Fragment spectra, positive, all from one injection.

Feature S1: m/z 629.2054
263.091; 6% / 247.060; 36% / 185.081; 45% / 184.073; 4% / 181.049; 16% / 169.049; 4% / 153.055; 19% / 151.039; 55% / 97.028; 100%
[M+H]+ of C28H36O16; a weak lead is COc1cc(C(=O)OCC2(O)COC(OCC3OC(Oc4cc(OC)c(OC)c(OC)c4)C(O)C(O)C3O)C2O)ccc1O or something close to it. Class: Tannins. Eluted at 8.9 min.
Possible structures for C28H36O16 [M+H]+ (probability): COc1cc(C(=O)OCC2(O)COC(OCC3OC(Oc4cc(OC)c(OC)c(OC)c4)C(O)C(O)C3O)C2O)ccc1O 42%; COc1cc(C(=O)OCC2(O)COC(OC3C(Oc4cc(OC)c(OC)c(OC)c4)OC(CO)C(O)C3O)C2O)ccc1O 23%; other 35%
Peaks: 97.028 C5H5O2+; 151.039 C8H7O3+; 153.055 C8H9O3+; 169.049 C8H9O4+; 181.049 C9H9O4+; 185.081 C9H13O4+; 247.060 C13H11O5+; 263.091 C14H15O5+

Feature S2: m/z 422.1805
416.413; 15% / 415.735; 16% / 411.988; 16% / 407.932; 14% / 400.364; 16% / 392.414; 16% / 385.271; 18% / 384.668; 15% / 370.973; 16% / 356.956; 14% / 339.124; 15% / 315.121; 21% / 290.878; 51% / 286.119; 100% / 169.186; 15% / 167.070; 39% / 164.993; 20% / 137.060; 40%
Composition C21H28NO8+; not identified further. A better scan would help confirm this. Some main peaks are unassigned, so the spectrum may be mixed. Eluted at 8.9 min.

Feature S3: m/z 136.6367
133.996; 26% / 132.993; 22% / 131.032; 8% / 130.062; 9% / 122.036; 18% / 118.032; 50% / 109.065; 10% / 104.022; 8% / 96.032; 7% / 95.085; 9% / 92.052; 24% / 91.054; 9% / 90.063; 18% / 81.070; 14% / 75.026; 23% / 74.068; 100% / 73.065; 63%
No formula scored well. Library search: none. Eluted at 8.9 min.

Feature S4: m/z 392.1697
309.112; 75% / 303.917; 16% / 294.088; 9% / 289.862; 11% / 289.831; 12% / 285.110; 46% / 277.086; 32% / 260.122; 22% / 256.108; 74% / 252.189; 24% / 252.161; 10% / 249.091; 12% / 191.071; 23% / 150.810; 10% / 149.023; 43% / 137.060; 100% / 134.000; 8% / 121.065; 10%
C20H26NO7+; most likely C20H22O7 as [M+NH4]+. No structure assigned. Eluted at 9.0 min.
Peaks: 121.065 C8H9O+; 137.060 C8H9O2+; 149.023 C8H5O3+; 191.071 C11H11O3+; 249.091 C17H13O2+ (C3H13NO5 lost); 252.161 C14H22NO3+ (C6H4O4 lost); 256.108 C16H16O3+•; 277.086 C18H13O3+ (C2H13NO4 lost); 285.110 C17H17O4+ (C3H9NO3 lost); 309.112 C19H17O4+ (CH9NO3 lost)

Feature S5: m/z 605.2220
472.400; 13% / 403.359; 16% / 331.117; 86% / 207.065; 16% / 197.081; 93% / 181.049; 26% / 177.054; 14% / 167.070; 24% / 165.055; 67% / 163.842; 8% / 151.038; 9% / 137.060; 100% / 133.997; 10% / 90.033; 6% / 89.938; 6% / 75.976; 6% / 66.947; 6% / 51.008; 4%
C30H37O13+; most likely C30H36O13 as [M+H]+. No structure assigned. Eluted at 9.0 min.
Peaks: 51.008 H3O3+; 137.060 C8H9O2+; 151.038 C8H7O3+; 165.055 C9H9O3+; 167.070 C9H11O3+; 177.054 C10H9O3+; 181.049 C9H9O4+; 197.081 C10H13O4+; 207.065 C11H11O4+; 331.117 C18H19O6+

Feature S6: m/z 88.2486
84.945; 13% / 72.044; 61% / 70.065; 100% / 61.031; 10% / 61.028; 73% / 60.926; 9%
No formula scored well. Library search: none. Eluted at 9.0 min.

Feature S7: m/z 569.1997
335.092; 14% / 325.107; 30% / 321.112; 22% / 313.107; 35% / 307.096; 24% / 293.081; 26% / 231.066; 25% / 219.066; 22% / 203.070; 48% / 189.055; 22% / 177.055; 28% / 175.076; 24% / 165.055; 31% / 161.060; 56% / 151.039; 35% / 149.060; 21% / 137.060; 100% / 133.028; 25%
Tentative formulas, best first: C30H33O11+, score 0.22. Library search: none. Eluted at 9.1 min.

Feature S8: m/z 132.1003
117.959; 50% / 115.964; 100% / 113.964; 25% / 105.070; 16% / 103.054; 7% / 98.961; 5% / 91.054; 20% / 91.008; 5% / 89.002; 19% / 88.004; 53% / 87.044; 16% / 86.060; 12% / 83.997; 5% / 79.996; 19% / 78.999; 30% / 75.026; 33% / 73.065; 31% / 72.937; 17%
By mass alone: 87.044 C4H7O2+, 86.060 C4H8NO+. No formula scored well. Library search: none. Eluted at 9.2 min.

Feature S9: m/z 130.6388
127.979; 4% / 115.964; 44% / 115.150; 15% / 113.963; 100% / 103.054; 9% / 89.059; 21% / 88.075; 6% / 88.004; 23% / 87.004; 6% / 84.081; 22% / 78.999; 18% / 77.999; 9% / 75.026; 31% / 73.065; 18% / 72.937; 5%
No formula scored well. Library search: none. Eluted at 9.3 min.

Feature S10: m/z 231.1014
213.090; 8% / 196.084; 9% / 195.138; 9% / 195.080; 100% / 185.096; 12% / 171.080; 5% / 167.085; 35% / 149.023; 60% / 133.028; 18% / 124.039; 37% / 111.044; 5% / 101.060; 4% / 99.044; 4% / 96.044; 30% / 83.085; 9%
C14H15O3+; most likely C14H14O3 as [M+H]+. No structure assigned. Eluted at 9.3 min.
Peaks: 83.085 C6H11+ (C8H4O3 lost); 99.044 C5H7O2+ (C9H8O lost); 101.060 C5H9O2+ (C9H6O lost); 111.044 C6H7O2+ (C8H8O lost); 133.028 C8H5O2+ (C6H10O lost); 149.023 C8H5O3+ (C6H10 lost); 167.085 C13H11+ (CH2O2 + H2O lost); 171.080 C12H11O+ (C2H4O2 lost); 185.096 C13H13O+ (CH2O2 lost); 195.080 C14H11O+ (2 H2O lost); 213.090 C14H13O2+ (H2O lost)

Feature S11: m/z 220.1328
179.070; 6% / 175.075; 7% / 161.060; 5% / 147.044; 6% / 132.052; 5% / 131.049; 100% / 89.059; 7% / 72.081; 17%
C13H18NO2+; most likely C13H17NO2 as [M+H]+. No structure assigned. Class: Cinnamic acids and derivatives. Eluted at 9.4 min.
Possible structures for C13H17NO2 [M+H]+ (probability): CC(C)(N)COC(=O)C=Cc1ccccc1 (in silico) 21%; 1-(dimethylamino)ethyl 3-phenylprop-2-enoate, CC(OC(=O)C=Cc1ccccc1)N(C)C 7%; other 72%
Peaks: 72.081 C4H10N+ (C9H8O2 lost); 131.049 C9H7O+ (C4H11NO lost); 147.044 C9H7O2+ (C4H11N lost); 161.060 C10H9O2+ (C3H9N lost); 175.075 C11H11O2+ (C2H7N lost)

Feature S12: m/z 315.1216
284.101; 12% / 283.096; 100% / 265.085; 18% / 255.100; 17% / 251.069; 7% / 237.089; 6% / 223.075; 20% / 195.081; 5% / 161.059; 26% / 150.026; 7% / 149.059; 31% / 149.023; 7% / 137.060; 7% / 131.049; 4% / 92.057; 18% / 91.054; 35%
C18H19O5+; most likely C18H18O5 as [M+H]+. No structure assigned. Eluted at 9.4 min.
Peaks: 91.054 C7H7+; 131.049 C9H7O+ (C9H12O4 lost); 137.060 C8H9O2+ (C10H10O3 lost); 149.023 C8H5O3+ (C10H14O2 lost); 149.059 C9H9O2+ (C9H10O3 lost); 161.059 C10H9O2+ (C8H10O3 lost); 195.081 C14H11O+ (C4H8O4 lost); 223.075 C15H11O2+ (C3H8O3 lost); 237.089 C16H13O2+ (C2H6O3 lost); 251.069 C16H11O3+ (C2H8O2 lost); 255.100 C16H15O3+ (C2H4O2 lost); 265.085 C17H13O3+ (CH6O2 lost); 283.096 C17H15O4+ (CH4O lost)

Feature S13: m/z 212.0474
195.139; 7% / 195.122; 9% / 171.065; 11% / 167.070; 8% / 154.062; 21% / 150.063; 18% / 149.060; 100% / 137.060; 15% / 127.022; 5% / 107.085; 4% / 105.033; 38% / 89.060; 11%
Tentative formulas, best first: C10H11ClNO2+, score 0.22. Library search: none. Eluted at 9.4 min.

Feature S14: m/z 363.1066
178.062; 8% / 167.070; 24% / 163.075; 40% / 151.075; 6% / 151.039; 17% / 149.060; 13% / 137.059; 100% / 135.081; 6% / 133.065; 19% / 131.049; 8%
Tentative composition C18H19O8+. Eluted at 9.4 min.
Peaks: 131.049 C9H7O+; 133.065 C9H9O+; 135.081 C9H11O+; 137.059 C8H9O2+; 149.060 C9H9O2+; 151.039 C8H7O3+; 151.075 C9H11O2+; 163.075 C10H11O2+; 167.070 C9H11O3+ (C9H8O5 lost)

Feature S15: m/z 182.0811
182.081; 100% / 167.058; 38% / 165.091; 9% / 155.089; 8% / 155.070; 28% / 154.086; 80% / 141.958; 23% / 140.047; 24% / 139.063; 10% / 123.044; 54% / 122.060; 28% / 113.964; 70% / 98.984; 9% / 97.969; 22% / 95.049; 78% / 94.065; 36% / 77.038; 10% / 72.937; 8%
C9H12NO3+; most likely C9H11NO3 as [M+H]+. No structure assigned. Eluted at 9.4 min.
Peaks: 77.038 C6H5+ (C3H7NO3 lost); 94.065 C6H8N+ (C3H4O3 lost); 95.049 C6H7O+ (C3H5NO2 lost); 122.060 C7H8NO+ (C2H4O2 lost); 123.044 C7H7O2+ (C2H5NO lost); 139.063 C7H9NO2+•; 140.047 C7H8O3+•; 154.086 C8H12NO2+ (CO lost); 155.070 C8H11O3+ (HCN lost); 167.058 C8H9NO3+•; 182.081 precursor

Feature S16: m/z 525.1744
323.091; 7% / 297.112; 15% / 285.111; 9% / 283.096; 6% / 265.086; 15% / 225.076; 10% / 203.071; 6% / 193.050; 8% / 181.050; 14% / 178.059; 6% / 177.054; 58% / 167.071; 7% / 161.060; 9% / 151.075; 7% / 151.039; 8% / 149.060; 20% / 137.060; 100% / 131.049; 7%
By mass alone: 167.071 C9H11O3+. Tentative formulas, best first: C28H29O10+, score 0.48. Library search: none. Eluted at 9.5 min.

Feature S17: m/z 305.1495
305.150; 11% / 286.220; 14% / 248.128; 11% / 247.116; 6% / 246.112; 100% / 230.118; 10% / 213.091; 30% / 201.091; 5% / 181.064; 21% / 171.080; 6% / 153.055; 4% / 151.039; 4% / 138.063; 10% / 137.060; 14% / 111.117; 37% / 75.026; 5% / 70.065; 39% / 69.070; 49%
Tentative composition C16H21N2O4+. Eluted at 9.5 min.
Peaks: 69.070 C5H9+; 70.065 C4H8N+; 111.117 C8H15+ (C8H6N2O4 lost); 137.060 C8H9O2+ (C8H12N2O2 lost); 151.039 C8H7O3+ (C8H14N2O lost); 153.055 C8H9O3+ (C8H12N2O lost); 171.080 C12H11O+ (C4H10N2O3 lost); 181.064 C13H9O+ (C3H12N2O3 lost); 201.091 C13H13O2+ (C3H8N2O2 lost); 213.091 C14H13O2+ (C2H8N2O2 lost); 230.118 C14H16NO2+ (C2H5NO2 lost); 246.112 C14H16NO3+ (C2H5NO lost); 248.128 C14H18NO3+ (C2H3NO lost); 305.150 precursor

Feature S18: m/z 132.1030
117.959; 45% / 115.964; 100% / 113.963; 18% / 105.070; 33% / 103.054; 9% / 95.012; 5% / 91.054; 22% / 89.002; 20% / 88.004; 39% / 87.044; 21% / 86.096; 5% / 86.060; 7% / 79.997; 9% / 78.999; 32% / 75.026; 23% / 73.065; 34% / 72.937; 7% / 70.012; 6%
By mass alone: 87.044 C4H7O2+, 86.060 C4H8NO+. No formula scored well. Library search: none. Eluted at 9.5 min.

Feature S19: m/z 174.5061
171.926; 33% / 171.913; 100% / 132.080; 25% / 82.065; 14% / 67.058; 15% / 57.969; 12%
Likely inorganic or metal-containing ion. Eluted at 9.5 min.

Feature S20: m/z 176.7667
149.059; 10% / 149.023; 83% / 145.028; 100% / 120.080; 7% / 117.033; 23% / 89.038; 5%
No formula scored well. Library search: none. Eluted at 9.6 min.

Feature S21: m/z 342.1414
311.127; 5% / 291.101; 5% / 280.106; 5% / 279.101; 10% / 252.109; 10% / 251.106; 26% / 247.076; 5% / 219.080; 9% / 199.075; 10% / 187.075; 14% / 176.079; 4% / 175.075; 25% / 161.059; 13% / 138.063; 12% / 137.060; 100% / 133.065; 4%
Tentative composition C20H21O5+. The selected precursor is its M+1 isotope peak. Eluted at 9.6 min.

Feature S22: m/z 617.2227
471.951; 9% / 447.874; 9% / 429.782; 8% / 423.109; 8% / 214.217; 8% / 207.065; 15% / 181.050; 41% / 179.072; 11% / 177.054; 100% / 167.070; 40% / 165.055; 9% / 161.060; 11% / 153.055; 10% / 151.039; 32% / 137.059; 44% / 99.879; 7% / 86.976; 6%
Tentative composition C31H37O13+. Eluted at 9.6 min.
Peaks: 137.059 C8H9O2+; 151.039 C8H7O3+; 153.055 C8H9O3+; 161.060 C10H9O2+; 165.055 C9H9O3+; 167.070 C9H11O3+; 177.054 C10H9O3+; 181.050 C9H9O4+; 207.065 C11H11O4+; 423.109 C23H19O8+ (C8H18O5 lost)

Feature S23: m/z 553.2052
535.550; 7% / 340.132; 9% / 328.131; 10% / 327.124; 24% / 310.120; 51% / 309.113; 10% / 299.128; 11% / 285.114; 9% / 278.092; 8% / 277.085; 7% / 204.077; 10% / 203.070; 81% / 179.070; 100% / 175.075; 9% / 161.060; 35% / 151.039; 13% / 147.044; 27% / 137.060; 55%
Tentative composition C30H33O10+. Eluted at 9.7 min.
Peaks: 137.060 C8H9O2+; 147.044 C9H7O2+; 151.039 C8H7O3+; 161.060 C10H9O2+; 175.075 C11H11O2+; 179.070 C10H11O3+; 203.070 C12H11O3+; 204.077 C12H12O3+•; 277.085 C18H13O3+; 299.128 C18H19O4+; 309.113 C19H17O4+; 310.120 C19H18O4+•; 327.124 C19H19O5+; 328.131 C19H20O5+•

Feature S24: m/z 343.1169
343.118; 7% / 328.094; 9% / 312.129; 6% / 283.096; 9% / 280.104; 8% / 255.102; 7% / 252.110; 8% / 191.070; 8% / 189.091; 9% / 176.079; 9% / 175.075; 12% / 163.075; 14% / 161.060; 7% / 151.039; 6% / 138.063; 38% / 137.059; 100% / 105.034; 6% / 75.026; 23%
C19H19O6+; most likely C19H18O6 as [M+H]+. No structure assigned. Eluted at 9.7 min.
Peaks: 105.034 C7H5O+; 137.059 C8H9O2+; 151.039 C8H7O3+ (C11H12O3 lost); 161.060 C10H9O2+ (C9H10O4 lost); 163.075 C10H11O2+ (C9H8O4 lost); 175.075 C11H11O2+ (C8H8O4 lost); 189.091 C12H13O2+ (C7H6O4 lost); 191.070 C11H11O3+ (C8H8O3 lost); 255.102 C16H15O3+ (C3H4O3 lost); 283.096 C17H15O4+ (C2H4O2 lost); 343.118 precursor

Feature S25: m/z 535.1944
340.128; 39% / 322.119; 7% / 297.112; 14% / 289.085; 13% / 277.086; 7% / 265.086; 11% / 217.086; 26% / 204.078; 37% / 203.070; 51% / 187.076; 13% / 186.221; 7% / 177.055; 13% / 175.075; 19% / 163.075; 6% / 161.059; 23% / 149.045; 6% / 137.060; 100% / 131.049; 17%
C30H31O9+; most likely C30H30O9 as [M+H]+. No structure assigned. Eluted at 9.7 min.
Possible structures for C30H30O9 [M+H]+ (probability): COc1cc(C2Oc3c(OC)cc(C4Oc5c(OC)cc(C=CC=O)cc5C4CO)cc3C2CO)ccc1O 8%; COc1cc(C=C(CO)Oc2ccc(C3Oc4c(OC)cc(C=CC=O)cc4C3CO)cc2OC)ccc1O (in silico) 6%; COC(=O)C=Cc1ccc(OC(CO)C(Oc2ccc(C=CC(=O)OC)cc2)c2ccc(O)c(OC)c2)cc1 3%; other 83%
Peaks: 131.049 C9H7O+; 137.060 C8H9O2+; 149.045 C5H9O5+; 161.059 C10H9O2+; 163.075 C10H11O2+; 175.075 C11H11O2+; 177.055 C10H9O3+; 187.076 C12H11O2+; 203.070 C12H11O3+; 204.078 C12H12O3+•; 217.086 C13H13O3+; 265.086 C17H13O3+; 277.086 C18H13O3+; 289.085 C19H13O3+; 297.112 C18H17O4+; 340.128 C20H20O5+•

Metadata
Listed for the study as a whole: Aspergillaceae sp., Meruliaceae sp.
Mass spectrometer: Q Exactive Plus
Study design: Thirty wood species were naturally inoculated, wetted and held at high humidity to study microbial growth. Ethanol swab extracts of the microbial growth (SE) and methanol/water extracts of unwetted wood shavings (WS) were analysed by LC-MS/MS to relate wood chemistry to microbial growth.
Extract: 50/50 methanol/water
Material: unwetted wood shavings
Data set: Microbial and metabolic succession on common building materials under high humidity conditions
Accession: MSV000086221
